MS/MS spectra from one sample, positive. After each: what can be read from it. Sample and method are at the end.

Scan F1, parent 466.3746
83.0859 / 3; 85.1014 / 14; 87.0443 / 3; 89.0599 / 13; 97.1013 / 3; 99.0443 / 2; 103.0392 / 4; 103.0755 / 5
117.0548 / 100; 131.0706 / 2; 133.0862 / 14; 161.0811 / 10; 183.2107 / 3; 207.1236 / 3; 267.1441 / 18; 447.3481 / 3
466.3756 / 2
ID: Low-mass fragments fit 161.0811 C7H13O4+, 133.0862 C6H13O3+, 117.0548 C5H9O3+, 103.0755 C5H11O2+, 89.0599 C4H9O2+, 85.1014 C6H13+. No confident formula. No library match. Elutes at 11.2 min.

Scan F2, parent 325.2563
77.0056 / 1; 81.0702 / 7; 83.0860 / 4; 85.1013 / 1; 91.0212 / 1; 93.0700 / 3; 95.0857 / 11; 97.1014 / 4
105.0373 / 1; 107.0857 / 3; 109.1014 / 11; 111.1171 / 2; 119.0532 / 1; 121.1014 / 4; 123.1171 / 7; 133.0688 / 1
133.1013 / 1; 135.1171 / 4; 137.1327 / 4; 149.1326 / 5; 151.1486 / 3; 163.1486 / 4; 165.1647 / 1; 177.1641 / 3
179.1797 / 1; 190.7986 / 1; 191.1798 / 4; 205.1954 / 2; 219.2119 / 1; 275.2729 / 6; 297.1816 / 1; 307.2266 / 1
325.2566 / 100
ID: Low-mass fragments fit 163.1486 C12H19+, 151.1486 C11H19+, 149.1326 C11H17+, 137.1327 C10H17+, 135.1171 C10H15+, 123.1171 C9H15+, 121.1014 C9H13+, 111.1171 C8H15+, 109.1014 C8H13+, 107.0857 C8H11+, 97.1014 C7H13+, 95.0857 C7H11+, 93.0700 C7H9+, 85.1013 C6H13+, 83.0860 C6H11+, 81.0702 C6H9+. No confident formula. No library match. Elutes at 11.2 min.

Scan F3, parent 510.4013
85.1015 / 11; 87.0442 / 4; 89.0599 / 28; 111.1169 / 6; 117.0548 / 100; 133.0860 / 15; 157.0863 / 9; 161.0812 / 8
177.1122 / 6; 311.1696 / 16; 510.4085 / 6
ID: Low-mass fragments fit 161.0812 C7H13O4+, 157.0863 C8H13O3+, 133.0860 C6H13O3+, 117.0548 C5H9O3+, 111.1169 C8H15+, 89.0599 C4H9O2+, 85.1015 C6H13+. Often a marker: 89.0599 (polyethylene glycol unit); isomers are possible. No confident formula. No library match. Elutes at 11.2 min.

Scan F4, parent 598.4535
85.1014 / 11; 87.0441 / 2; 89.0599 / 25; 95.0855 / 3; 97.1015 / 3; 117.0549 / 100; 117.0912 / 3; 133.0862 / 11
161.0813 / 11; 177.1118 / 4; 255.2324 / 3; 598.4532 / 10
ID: Low-mass fragments fit 161.0813 C7H13O4+, 133.0862 C6H13O3+, 117.0549 C5H9O3+, 89.0599 C4H9O2+, 85.1014 C6H13+. Often a marker: 89.0599 (polyethylene glycol unit); isomers are possible. No confident formula. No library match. Elutes at 11.2 min.

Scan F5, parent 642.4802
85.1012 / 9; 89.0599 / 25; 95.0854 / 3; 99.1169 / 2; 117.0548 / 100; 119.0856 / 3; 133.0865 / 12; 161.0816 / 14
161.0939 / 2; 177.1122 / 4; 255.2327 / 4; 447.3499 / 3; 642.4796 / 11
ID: Low-mass fragments fit 133.0865 C6H13O3+, 117.0548 C5H9O3+, 89.0599 C4H9O2+, 85.1012 C6H13+. Often a marker: 89.0599 (polyethylene glycol unit); isomers are possible. No confident formula. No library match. Elutes at 11.3 min.

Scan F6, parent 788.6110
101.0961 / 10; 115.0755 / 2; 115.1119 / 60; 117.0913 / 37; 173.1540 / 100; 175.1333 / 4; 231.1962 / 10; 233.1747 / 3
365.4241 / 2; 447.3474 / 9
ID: Low-mass fragments fit 173.1540 C10H21O2+, 117.0913 C6H13O2+, 115.1119 C7H15O+, 101.0961 C6H13O+. No confident formula. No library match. Elutes at 11.3 min.

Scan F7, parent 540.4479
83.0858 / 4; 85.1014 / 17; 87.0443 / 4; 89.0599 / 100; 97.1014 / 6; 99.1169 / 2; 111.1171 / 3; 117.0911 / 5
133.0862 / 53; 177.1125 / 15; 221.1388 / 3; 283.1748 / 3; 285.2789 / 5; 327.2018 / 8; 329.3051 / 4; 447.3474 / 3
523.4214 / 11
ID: Low-mass fragments fit 133.0862 C6H13O3+, 117.0911 C6H13O2+, 97.1014 C7H13+, 89.0599 C4H9O2+, 85.1014 C6H13+. Often a marker: 133.0862 (polyethylene glycol unit), 89.0599 (polyethylene glycol unit); isomers are possible. No confident formula. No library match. Elutes at 11.3 min.

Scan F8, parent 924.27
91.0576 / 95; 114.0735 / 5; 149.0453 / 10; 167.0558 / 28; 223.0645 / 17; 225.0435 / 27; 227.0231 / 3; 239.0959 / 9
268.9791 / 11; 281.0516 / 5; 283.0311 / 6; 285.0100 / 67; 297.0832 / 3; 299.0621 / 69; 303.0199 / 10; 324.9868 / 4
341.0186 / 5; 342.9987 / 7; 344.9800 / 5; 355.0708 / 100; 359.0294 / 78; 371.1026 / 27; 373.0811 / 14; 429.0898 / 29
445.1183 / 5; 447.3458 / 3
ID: Reads as siloxane background ion. (p = 0.95). Elutes at 11.3 min.

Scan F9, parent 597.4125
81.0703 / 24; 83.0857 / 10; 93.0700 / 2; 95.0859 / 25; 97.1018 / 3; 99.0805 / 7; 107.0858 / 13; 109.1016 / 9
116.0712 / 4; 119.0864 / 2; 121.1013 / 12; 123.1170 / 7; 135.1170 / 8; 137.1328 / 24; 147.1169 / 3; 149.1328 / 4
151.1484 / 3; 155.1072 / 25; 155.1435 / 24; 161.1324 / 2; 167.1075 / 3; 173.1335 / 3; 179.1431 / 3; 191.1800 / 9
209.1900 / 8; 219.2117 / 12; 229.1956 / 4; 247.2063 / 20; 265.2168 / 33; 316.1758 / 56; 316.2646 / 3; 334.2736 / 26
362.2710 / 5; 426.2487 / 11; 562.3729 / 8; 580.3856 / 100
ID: Low-mass fragments fit 155.1435 C10H19O+, 155.1072 C9H15O2+, 137.1328 C10H17+, 135.1170 C10H15+, 123.1170 C9H15+, 121.1013 C9H13+, 109.1016 C8H13+, 107.0858 C8H11+, 99.0805 C6H11O+, 95.0859 C7H11+, 83.0857 C6H11+, 81.0703 C6H9+. No confident formula. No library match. Elutes at 11.3 min.

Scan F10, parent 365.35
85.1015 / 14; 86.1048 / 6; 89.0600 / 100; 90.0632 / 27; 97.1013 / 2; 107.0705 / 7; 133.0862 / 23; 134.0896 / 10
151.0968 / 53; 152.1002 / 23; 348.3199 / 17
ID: Low-mass fragments fit 151.0968 C6H15O4+, 133.0862 C6H13O3+, 107.0705 C4H11O3+, 89.0600 C4H9O2+, 85.1015 C6H13+. Often a marker: 133.0862 (polyethylene glycol unit), 89.0600 (polyethylene glycol unit); isomers are possible. No confident formula. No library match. Elutes at 11.4 min.

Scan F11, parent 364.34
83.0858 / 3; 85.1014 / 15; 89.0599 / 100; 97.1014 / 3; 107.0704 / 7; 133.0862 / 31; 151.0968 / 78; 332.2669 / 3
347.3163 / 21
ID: Low-mass fragments fit 151.0968 C6H15O4+, 133.0862 C6H13O3+, 107.0704 C4H11O3+, 89.0599 C4H9O2+, 85.1014 C6H13+. Often a marker: 133.0862 (polyethylene glycol unit), 89.0599 (polyethylene glycol unit); isomers are possible. No confident formula. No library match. Elutes at 11.4 min.

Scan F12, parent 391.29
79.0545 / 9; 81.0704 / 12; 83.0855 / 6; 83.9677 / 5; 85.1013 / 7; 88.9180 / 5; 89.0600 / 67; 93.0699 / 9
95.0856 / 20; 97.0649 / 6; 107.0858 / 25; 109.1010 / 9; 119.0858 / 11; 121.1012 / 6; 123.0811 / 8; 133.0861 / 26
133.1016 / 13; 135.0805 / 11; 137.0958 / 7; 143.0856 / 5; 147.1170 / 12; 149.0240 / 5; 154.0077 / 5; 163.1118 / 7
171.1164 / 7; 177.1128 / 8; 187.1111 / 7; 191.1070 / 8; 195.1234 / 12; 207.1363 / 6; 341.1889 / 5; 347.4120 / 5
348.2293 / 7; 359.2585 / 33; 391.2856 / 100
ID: Low-mass fragments fit 163.1118 C11H15O+, 147.1170 C11H15+, 143.0856 C11H11+, 137.0958 C9H13O+, 135.0805 C9H11O+, 133.1016 C10H13+, 133.0861 C6H13O3+, 123.0811 C8H11O+, 121.1012 C9H13+, 119.0858 C9H11+, 109.1010 C8H13+, 107.0858 C8H11+, 97.0649 C6H9O+, 95.0856 C7H11+, 93.0699 C7H9+, 89.0600 C4H9O2+, 85.1013 C6H13+, 83.0855 C6H11+, 81.0704 C6H9+, 79.0545 C6H7+. Often a marker: 133.0861 (polyethylene glycol unit), 89.0600 (polyethylene glycol unit); isomers are possible. No confident formula. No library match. Elutes at 11.4 min.

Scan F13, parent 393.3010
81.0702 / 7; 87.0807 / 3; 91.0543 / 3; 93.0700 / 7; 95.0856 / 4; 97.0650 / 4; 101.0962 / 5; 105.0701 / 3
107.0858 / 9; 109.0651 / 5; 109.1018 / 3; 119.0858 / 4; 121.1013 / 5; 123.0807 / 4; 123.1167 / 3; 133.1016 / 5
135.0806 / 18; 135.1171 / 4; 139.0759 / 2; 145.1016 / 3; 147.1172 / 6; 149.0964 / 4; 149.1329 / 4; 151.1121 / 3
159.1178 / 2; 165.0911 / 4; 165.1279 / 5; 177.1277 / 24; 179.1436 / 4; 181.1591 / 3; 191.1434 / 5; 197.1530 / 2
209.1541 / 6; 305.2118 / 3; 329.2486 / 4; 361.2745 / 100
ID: Low-mass fragments fit 147.1172 C11H15+, 135.0806 C9H11O+, 133.1016 C10H13+, 121.1013 C9H13+, 109.0651 C7H9O+, 107.0858 C8H11+, 101.0962 C6H13O+, 93.0700 C7H9+, 81.0702 C6H9+. No confident formula. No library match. Elutes at 11.4 min.

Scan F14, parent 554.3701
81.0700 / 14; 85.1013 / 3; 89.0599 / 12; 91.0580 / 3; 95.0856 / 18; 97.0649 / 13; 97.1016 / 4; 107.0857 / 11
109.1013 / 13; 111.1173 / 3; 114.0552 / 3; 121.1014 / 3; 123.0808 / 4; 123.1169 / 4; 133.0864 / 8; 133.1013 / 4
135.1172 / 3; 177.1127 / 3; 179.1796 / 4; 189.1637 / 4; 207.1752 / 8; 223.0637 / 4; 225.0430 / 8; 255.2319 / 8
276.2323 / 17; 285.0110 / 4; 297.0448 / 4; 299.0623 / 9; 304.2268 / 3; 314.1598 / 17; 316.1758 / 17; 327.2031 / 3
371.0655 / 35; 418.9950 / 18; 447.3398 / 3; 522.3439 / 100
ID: Low-mass fragments fit 133.0864 C6H13O3+, 109.1013 C8H13+, 107.0857 C8H11+, 97.0649 C6H9O+, 95.0856 C7H11+, 89.0599 C4H9O2+, 81.0700 C6H9+. No confident formula. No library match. Elutes at 11.4 min.

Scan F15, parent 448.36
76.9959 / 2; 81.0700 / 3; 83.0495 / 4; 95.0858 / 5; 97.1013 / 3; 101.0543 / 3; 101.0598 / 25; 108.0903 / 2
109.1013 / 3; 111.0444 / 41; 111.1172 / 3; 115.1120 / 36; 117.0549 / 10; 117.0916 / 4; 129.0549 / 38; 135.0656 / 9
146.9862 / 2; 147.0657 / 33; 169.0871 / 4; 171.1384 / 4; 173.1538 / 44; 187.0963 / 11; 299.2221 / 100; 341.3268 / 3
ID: Low-mass fragments fit 173.1538 C10H21O2+, 147.0657 C6H11O4+, 135.0656 C5H11O4+, 129.0549 C6H9O3+, 117.0549 C5H9O3+, 115.1120 C7H15O+, 111.0444 C6H7O2+, 101.0598 C5H9O2+. No confident formula. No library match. Elutes at 11.4 min.

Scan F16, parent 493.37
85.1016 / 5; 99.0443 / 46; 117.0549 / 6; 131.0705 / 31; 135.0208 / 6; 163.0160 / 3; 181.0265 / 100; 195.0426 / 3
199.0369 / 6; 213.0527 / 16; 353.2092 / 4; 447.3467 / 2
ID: Low-mass fragments fit 131.0705 C6H11O3+, 117.0549 C5H9O3+, 99.0443 C5H7O2+, 85.1016 C6H13+. No confident formula. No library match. Elutes at 11.5 min.

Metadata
Source given for the study: environmental samples
MS platform: Q Exactive
Sample: extract: solid-phase extraction (PPL); setting: coral reef, Moorea; material: reef seawater dissolved organic matter (PPL extract)
Data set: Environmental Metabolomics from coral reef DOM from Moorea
